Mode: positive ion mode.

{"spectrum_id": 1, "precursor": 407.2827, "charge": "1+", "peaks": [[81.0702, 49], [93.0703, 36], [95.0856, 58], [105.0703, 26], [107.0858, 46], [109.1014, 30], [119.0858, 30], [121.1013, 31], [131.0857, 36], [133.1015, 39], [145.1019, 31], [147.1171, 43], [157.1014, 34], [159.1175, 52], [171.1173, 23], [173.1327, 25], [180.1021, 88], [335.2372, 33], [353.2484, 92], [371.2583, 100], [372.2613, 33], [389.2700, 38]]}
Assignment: By mass alone: 173.1327 C13H17+, 171.1173 C13H15+, 159.1175 C12H15+, 157.1014 C12H13+, 147.1171 C11H15+, 145.1019 C11H13+, 133.1015 C10H13+, 131.0857 C10H11+, 121.1013 C9H13+, 119.0858 C9H11+, 109.1014 C8H13+, 107.0858 C8H11+, 105.0703 C8H9+, 95.0856 C7H11+, 93.0703 C7H9+, 81.0702 C6H9+. RT 3.3 min.

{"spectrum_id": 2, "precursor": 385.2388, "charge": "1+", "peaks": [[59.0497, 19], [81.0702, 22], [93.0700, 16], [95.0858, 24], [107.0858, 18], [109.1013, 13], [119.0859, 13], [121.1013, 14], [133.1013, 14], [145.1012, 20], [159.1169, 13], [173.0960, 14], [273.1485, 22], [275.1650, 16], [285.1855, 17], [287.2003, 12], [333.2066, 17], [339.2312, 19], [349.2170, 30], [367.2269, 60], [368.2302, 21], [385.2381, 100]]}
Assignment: Precursor loses 2 H2O to 349.2170. By mass alone: 159.1169 C12H15+, 145.1012 C11H13+, 133.1013 C10H13+, 121.1013 C9H13+, 119.0859 C9H11+, 109.1013 C8H13+, 107.0858 C8H11+, 95.0858 C7H11+, 93.0700 C7H9+, 81.0702 C6H9+, 59.0497 C3H7O+. RT 3.3 min.

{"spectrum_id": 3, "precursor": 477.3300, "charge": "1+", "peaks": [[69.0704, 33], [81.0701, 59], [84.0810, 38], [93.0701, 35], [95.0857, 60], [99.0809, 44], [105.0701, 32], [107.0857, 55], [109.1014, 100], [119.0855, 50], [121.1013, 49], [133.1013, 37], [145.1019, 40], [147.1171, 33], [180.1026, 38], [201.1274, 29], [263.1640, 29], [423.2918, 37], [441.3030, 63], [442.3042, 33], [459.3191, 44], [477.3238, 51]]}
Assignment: Precursor loses H2O to 459.3191. By mass alone: 147.1171 C11H15+, 145.1019 C11H13+, 133.1013 C10H13+, 121.1013 C9H13+, 119.0855 C9H11+, 109.1014 C8H13+, 107.0857 C8H11+, 105.0701 C8H9+, 99.0809 C6H11O+, 95.0857 C7H11+, 93.0701 C7H9+, 84.0810 C5H10N+, 81.0701 C6H9+, 69.0704 C5H9+. Often a marker: 84.0810 (lysine or pipecolate immonium); isomers are possible. RT 3.3 min.

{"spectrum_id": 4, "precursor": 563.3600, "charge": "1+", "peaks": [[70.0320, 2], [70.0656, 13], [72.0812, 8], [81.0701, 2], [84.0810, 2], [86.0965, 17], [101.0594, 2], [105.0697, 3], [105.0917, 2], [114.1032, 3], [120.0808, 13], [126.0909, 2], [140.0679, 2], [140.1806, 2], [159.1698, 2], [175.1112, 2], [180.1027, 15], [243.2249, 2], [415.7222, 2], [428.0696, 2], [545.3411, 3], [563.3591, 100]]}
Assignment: By mass alone: 120.0808 C8H10N+, 105.0917 C5H13O2+, 105.0697 C8H9+, 86.0965 C5H12N+, 84.0810 C5H10N+, 81.0701 C6H9+, 72.0812 C4H10N+, 70.0656 C4H8N+. Often a marker: 120.0808 (phenylalanine immonium), 86.0965 (leucine or isoleucine immonium), 70.0656 (proline immonium); isomers are possible. RT 3.3 min.

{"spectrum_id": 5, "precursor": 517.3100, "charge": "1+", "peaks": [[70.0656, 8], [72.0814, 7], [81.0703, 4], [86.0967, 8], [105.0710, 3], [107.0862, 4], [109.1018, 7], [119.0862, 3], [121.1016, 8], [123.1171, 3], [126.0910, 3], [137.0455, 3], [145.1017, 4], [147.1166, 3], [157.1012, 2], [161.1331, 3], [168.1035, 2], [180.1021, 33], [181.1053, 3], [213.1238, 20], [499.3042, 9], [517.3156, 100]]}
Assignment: By mass alone: 161.1331 C12H17+, 157.1012 C12H13+, 147.1166 C11H15+, 145.1017 C11H13+, 123.1171 C9H15+, 121.1016 C9H13+, 119.0862 C9H11+, 109.1018 C8H13+, 107.0862 C8H11+, 86.0967 C5H12N+, 81.0703 C6H9+, 72.0814 C4H10N+, 70.0656 C4H8N+. Often a marker: 86.0967 (leucine or isoleucine immonium), 70.0656 (proline immonium); isomers are possible. RT 3.3 min.

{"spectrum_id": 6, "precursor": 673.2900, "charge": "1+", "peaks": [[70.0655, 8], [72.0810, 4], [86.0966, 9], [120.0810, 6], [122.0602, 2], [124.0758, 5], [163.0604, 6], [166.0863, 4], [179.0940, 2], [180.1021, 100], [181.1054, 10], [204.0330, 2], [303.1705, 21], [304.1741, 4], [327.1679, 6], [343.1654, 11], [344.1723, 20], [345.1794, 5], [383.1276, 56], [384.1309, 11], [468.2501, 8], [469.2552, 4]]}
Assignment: By mass alone: 120.0810 C8H10N+, 86.0966 C5H12N+, 70.0655 C4H8N+. RT 3.3 min.

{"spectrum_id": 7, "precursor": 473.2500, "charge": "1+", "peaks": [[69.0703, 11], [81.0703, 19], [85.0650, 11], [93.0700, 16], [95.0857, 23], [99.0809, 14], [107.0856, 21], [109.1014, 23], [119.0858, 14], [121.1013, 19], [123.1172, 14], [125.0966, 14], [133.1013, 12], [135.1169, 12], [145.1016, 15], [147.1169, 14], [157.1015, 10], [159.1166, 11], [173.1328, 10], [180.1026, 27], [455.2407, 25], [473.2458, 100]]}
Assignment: Tentative formulas, best first: C22H37N2O9+ (100% of fragment height); C23H41N2O4S2+ (100% of fragment height). The first would be C22H36N2O9 as [M+H]+. If C22H37N2O9+: fragment formulas: 455.2407 C22H35N2O8+, 180.1026 C10H14NO2+, 173.1328 C13H17+, 159.1166 C12H15+, 157.1015 C12H13+, 147.1169 C11H15+, 145.1016 C11H13+, 135.1169 C10H15+, 133.1013 C10H13+, 125.0966 C8H13O+, 123.1172 C9H15+, 121.1013 C9H13+, 119.0858 C9H11+, 109.1014 C8H13+, 107.0856 C8H11+, 99.0809 C6H11O+, 95.0857 C7H11+, 93.0700 C7H9+, 85.0650 C5H9O+, 81.0703 C6H9+, 69.0703 C5H9+. Precursor loses H2O to 455.2407. RT 3.4 min.

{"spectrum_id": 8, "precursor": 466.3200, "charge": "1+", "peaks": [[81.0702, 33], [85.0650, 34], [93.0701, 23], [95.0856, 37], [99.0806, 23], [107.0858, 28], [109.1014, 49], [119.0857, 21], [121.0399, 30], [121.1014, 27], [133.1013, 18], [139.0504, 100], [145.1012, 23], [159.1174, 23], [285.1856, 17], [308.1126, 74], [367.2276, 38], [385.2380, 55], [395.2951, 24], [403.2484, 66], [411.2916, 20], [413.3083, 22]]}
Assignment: By mass alone: 159.1174 C12H15+, 145.1012 C11H13+, 139.0504 C6H7N2O2+, 133.1013 C10H13+, 121.1014 C9H13+, 119.0857 C9H11+, 109.1014 C8H13+, 107.0858 C8H11+, 99.0806 C6H11O+, 95.0856 C7H11+, 93.0701 C7H9+, 85.0650 C5H9O+, 81.0702 C6H9+. RT 3.4 min.

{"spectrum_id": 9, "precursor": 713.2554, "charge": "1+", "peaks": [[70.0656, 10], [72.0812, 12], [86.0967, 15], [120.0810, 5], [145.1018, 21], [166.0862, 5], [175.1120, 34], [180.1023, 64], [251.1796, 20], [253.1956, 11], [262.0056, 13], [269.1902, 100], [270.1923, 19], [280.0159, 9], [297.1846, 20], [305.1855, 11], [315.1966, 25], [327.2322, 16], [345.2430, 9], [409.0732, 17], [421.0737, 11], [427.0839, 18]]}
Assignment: By mass alone: 145.1018 C11H13+, 86.0967 C5H12N+, 72.0812 C4H10N+, 70.0656 C4H8N+. RT 3.4 min.

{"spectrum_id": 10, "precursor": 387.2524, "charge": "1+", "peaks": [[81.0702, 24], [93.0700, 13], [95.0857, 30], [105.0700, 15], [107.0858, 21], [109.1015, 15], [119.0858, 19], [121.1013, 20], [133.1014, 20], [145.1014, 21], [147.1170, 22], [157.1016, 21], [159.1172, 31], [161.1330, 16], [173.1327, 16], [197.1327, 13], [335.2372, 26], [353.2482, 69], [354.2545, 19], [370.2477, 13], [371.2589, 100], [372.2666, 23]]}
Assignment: The ion is C24H35O4+. RT 3.4 min.
Peak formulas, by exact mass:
81.0702 = C6H9+
93.0700 = C7H9+
95.0857 = C7H11+
105.0700 = C8H9+
107.0858 = C8H11+
109.1015 = C8H13+
119.0858 = C9H11+
121.1013 = C9H13+
133.1014 = C10H13+
145.1014 = C11H13+
147.1170 = C11H15+
157.1016 = C12H13+
159.1172 = C12H15+
161.1330 = C12H17+
173.1327 = C13H17+
197.1327 = C15H17+

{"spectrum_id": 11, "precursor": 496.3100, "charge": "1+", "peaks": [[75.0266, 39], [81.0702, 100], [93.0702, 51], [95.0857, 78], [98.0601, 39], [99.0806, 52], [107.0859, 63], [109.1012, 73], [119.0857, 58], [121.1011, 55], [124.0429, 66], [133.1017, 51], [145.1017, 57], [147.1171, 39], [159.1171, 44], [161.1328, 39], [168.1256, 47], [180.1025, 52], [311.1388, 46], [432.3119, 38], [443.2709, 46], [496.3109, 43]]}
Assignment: Ion formula probably C27H46NO5S+. RT 3.4 min.
Peak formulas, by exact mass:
75.0266 = C3H7S+
81.0702 = C6H9+
93.0702 = C7H9+
95.0857 = C7H11+
98.0601 = C5H8NO+
99.0806 = C6H11O+
107.0859 = C8H11+
109.1012 = C8H13+
119.0857 = C9H11+
121.1011 = C9H13+
124.0429 = C3H10NO2S+
133.1017 = C10H13+
145.1017 = C11H13+
147.1171 = C11H15+
159.1171 = C12H15+
161.1328 = C12H17+
180.1025 = C10H14NO2+
432.3119 = C26H42NO4+ (loss of CH4OS)
443.2709 = C23H41NO5S+•
496.3109 = precursor

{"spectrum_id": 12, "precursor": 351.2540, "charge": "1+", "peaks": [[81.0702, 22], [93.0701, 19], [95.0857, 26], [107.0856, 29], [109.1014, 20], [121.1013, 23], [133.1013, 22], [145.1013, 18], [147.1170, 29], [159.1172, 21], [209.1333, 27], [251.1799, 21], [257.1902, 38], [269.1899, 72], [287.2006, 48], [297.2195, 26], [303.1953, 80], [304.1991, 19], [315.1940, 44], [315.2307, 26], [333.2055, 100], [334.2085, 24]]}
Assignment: Ion formula probably C21H35O4+. RT 3.4 min.
Peak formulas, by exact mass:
81.0702 = C6H9+
93.0701 = C7H9+
95.0857 = C7H11+
107.0856 = C8H11+
109.1014 = C8H13+
121.1013 = C9H13+
133.1013 = C10H13+
145.1013 = C11H13+
147.1170 = C11H15+
159.1172 = C12H15+
251.1799 = C19H23+
257.1902 = C18H25O+ (loss of C3H10O3)
269.1899 = C19H25O+ (loss of C2H10O3)
287.2006 = C19H27O2+ (loss of C2H8O2)
303.1953 = C19H27O3+ (loss of C2H8O)
315.2307 = C21H31O2+ (loss of 2 H2O)
Ranked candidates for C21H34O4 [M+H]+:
3alpha,20alpha,21-Trihydroxy-5beta-pregnane-11-one, CC12CC(=O)C3C(CCC4CC(O)CCC43C)C1CCC2C(O)CO: 0.12
Pregnanetriolone, CC(O)C1(O)CCC2C3CCC4CC(O)CCC4(C)C3C(=O)CC21C: 0.06
other: 0.82

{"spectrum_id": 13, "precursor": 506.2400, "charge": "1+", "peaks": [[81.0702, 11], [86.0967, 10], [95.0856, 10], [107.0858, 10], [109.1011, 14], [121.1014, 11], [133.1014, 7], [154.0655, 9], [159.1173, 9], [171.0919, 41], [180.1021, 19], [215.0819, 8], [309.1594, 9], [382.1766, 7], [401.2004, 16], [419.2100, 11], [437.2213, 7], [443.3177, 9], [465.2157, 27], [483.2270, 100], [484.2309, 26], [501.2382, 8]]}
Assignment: By mass alone: 171.0919 C11H11N2+, 159.1173 C12H15+, 133.1014 C10H13+, 121.1014 C9H13+, 109.1011 C8H13+, 107.0858 C8H11+, 95.0856 C7H11+, 86.0967 C5H12N+, 81.0702 C6H9+. RT 3.4 min.

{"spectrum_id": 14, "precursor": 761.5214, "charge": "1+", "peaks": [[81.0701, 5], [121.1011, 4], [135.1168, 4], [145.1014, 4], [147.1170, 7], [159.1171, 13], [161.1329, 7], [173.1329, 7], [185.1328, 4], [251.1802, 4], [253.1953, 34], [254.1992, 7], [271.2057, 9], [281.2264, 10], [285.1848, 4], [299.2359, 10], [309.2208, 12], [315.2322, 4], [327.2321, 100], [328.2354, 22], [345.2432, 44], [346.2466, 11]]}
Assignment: Ion formula probably C44H73O10+. RT 3.4 min.
Peak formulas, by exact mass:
81.0701 = C6H9+
145.1014 = C11H13+
147.1170 = C11H15+
159.1171 = C12H15+
161.1329 = C12H17+
173.1329 = C13H17+
253.1953 = C19H25+
271.2057 = C19H27O+
281.2264 = C21H29+
299.2359 = C21H31O+
309.2208 = C22H29O+
315.2322 = C21H31O2+
327.2321 = C22H31O2+
345.2432 = C22H33O3+
Ranked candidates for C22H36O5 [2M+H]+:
Bisnorcholic acid, CC(C(=O)O)C1CCC2C3C(O)CC4CC(O)CCC4(C)C3CC(O)C12C: 0.30
Dinoravicholic acid, CC(C(=O)O)C1C(O)CC2C3C(O)CC4CC(O)CCC4(C)C3CCC21C: 0.13
Dinorhyocholic acid, CC(C(=O)O)C1CCC2C3C(O)C(O)C4CC(O)CCC4(C)C3CCC12C: 0.04
other: 0.53

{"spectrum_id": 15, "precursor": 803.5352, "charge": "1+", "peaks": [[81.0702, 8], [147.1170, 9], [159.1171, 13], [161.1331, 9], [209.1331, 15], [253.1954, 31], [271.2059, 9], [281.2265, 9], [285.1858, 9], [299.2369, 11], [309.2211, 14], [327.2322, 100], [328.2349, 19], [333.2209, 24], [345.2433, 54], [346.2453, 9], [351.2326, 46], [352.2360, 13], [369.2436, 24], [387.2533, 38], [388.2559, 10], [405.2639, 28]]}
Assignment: By mass alone: 161.1331 C12H17+, 159.1171 C12H15+, 147.1170 C11H15+, 81.0702 C6H9+. RT 3.4 min.

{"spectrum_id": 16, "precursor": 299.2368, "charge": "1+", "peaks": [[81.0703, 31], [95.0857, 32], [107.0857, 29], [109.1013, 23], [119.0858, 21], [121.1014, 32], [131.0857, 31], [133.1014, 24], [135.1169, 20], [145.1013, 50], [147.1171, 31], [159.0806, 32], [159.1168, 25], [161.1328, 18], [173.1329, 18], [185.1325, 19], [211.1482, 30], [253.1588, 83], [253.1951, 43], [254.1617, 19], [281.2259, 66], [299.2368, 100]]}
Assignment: The ion is C21H31O+. RT 3.5 min.
Peak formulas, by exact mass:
81.0703 = C6H9+
95.0857 = C7H11+
107.0857 = C8H11+
109.1013 = C8H13+
119.0858 = C9H11+
121.1014 = C9H13+
131.0857 = C10H11+
133.1014 = C10H13+
135.1169 = C10H15+
145.1013 = C11H13+
147.1171 = C11H15+
159.0806 = C11H11O+
159.1168 = C12H15+
161.1328 = C12H17+
173.1329 = C13H17+
185.1325 = C14H17+
211.1482 = C16H19+ (loss of C5H12O)
253.1951 = C19H25+ (loss of C2H6O)
281.2259 = C21H29+ (loss of H2O)
299.2368 = precursor

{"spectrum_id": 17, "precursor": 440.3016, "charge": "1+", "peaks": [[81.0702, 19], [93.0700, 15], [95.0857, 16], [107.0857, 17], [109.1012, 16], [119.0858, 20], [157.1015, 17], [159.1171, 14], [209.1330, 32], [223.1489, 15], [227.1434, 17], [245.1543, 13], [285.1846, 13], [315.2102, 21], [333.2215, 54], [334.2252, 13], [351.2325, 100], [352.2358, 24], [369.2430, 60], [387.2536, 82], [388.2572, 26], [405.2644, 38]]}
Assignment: Ion C24H42NO6+, likely [M+NH4]+ of C24H38O6; structure open. Likely class: Steroids and steroid derivatives. RT 3.5 min.
Peak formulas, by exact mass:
81.0702 = C6H9+
93.0700 = C7H9+
95.0857 = C7H11+
107.0857 = C8H11+
109.1012 = C8H13+
119.0858 = C9H11+
157.1015 = C12H13+
159.1171 = C12H15+
209.1330 = C16H17+
223.1489 = C17H19+
227.1434 = C16H19O+
351.2325 = C24H31O2+ (loss of H11NO4)
369.2430 = C24H33O3+ (loss of H9NO3)
387.2536 = C24H35O4+ (loss of 2 H2O + NH3)
405.2644 = C24H37O5+ (loss of H2O + NH3)
Ranked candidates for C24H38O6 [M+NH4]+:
CC(CCC(=O)O)C1CCC2C3C(=O)C(O)C4CC(O)CCC4(C)C3CC(O)C12C: 0.15
CC(CCC(=O)O)C1CCC2C3C(O)CC4CC(O)CCC4(C)C3C(=O)C(O)C12C: 0.11
CC(CCC(=O)O)C1CCC2C3C(O)CC4CC(=O)C(O)CC4(C)C3CC(O)C12C: 0.05
other: 0.69

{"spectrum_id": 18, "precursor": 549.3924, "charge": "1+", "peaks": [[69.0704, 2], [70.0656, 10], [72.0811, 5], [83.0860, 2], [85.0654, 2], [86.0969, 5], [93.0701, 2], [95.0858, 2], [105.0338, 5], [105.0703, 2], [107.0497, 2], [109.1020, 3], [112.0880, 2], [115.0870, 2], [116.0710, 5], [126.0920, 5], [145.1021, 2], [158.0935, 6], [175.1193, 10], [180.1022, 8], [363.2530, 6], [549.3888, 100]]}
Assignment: By mass alone: 145.1021 C11H13+, 126.0920 C7H12NO+, 116.0710 C5H10NO2+, 115.0870 C5H11N2O+, 109.1020 C8H13+, 107.0497 C7H7O+, 105.0703 C8H9+, 95.0858 C7H11+, 93.0701 C7H9+, 86.0969 C5H12N+, 85.0654 C5H9O+, 83.0860 C6H11+, 72.0811 C4H10N+, 70.0656 C4H8N+, 69.0704 C5H9+. Often a marker: 86.0969 (leucine or isoleucine immonium), 70.0656 (proline immonium); isomers are possible. RT 3.5 min.

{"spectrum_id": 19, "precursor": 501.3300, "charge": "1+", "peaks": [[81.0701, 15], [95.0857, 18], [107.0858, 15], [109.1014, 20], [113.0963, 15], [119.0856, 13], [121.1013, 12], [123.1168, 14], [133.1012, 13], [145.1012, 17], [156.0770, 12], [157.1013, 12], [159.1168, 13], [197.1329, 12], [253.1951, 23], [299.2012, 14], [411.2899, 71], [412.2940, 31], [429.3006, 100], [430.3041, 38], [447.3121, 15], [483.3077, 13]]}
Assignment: By mass alone: 159.1168 C12H15+, 157.1013 C12H13+, 145.1012 C11H13+, 133.1012 C10H13+, 123.1168 C9H15+, 121.1013 C9H13+, 119.0856 C9H11+, 113.0963 C7H13O+, 109.1014 C8H13+, 107.0858 C8H11+, 95.0857 C7H11+, 81.0701 C6H9+. RT 3.5 min.

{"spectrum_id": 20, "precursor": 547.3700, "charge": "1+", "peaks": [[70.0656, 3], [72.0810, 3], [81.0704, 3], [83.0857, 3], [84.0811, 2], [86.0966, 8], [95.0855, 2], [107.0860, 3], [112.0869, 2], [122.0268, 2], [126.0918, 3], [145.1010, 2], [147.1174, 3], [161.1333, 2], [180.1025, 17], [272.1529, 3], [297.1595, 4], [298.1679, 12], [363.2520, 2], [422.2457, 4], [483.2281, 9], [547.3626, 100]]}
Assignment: By mass alone: 161.1333 C12H17+, 147.1174 C11H15+, 145.1010 C11H13+, 126.0918 C7H12NO+, 112.0869 C5H10N3+, 107.0860 C8H11+, 95.0855 C7H11+, 86.0966 C5H12N+, 84.0811 C5H10N+, 83.0857 C6H11+, 81.0704 C6H9+, 72.0810 C4H10N+, 70.0656 C4H8N+. Often a marker: 86.0966 (leucine or isoleucine immonium), 70.0656 (proline immonium); isomers are possible. RT 3.5 min.

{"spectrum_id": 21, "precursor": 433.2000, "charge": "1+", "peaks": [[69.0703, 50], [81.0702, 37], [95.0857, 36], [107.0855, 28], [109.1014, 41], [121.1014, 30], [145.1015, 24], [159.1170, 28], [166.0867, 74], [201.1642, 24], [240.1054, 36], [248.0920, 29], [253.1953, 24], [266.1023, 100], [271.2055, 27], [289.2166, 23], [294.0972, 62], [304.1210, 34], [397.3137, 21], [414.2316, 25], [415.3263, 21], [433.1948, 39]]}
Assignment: By mass alone: 159.1170 C12H15+, 145.1015 C11H13+, 121.1014 C9H13+, 109.1014 C8H13+, 107.0855 C8H11+, 95.0857 C7H11+, 81.0702 C6H9+, 69.0703 C5H9+. RT 3.5 min.

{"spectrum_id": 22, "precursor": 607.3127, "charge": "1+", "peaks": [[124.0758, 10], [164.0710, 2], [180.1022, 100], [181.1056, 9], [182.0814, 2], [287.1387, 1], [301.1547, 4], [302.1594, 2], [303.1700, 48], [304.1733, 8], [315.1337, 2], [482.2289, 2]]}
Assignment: Ion formula probably C33H43N4O7+. RT 3.5 min.
Peak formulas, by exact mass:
124.0758 = C7H10NO+
180.1022 = C10H14NO2+
303.1700 = C17H23N2O3+

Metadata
Source: Rattus norvegicus
Instrument: Q Exactive
Preparation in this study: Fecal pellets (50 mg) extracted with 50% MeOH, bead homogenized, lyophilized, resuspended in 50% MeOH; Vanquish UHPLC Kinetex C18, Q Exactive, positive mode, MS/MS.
Material: feces
Study: ONR RatStudy
Accession: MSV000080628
